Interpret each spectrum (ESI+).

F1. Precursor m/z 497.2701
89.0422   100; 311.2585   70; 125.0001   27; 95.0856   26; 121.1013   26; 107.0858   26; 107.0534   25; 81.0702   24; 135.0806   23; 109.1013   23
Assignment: By mass alone: 135.0806 C9H11O+, 121.1013 C9H13+, 109.1013 C8H13+, 107.0858 C8H11+, 95.0856 C7H11+, 81.0702 C6H9+. Eluted at 9.7 min.

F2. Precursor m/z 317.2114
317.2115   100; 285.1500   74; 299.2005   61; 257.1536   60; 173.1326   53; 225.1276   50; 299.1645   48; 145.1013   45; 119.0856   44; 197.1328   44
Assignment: Composition C20H29O3+; not identified further. Confidence 1.00. Eluted at 9.7 min.
Peak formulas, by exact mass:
- 317.2115 C20H29O3+ precursor
- 299.2005 C20H27O2+
- 257.1536 C17H21O2+
- 197.1328 C15H17+
- 173.1326 C13H17+
- 145.1013 C11H13+
- 119.0856 C9H11+

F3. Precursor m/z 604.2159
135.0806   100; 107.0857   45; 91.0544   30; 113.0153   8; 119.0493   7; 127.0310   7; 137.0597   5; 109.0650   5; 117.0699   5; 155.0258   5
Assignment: By mass alone: 135.0806 C9H11O+, 107.0857 C8H11+, 91.0544 C7H7+. Possible markers: 91.0544 (benzyl or tropylium). Formula candidates: C26H39NO13P+ (score 0.24, explains 100%). Eluted at 9.7 min.

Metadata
Source given for the study: Ocean Environmental Samples
Instrument: Q Exactive
Study design: Environmental ocean samples from the California Current Ecosystem P2107 cruise were analysed by untargeted LC-MS as part of a colimitation study. Runs include field samples, blanks, pooled QC and domoic acid-related standards.
Method: Q Exactive
Data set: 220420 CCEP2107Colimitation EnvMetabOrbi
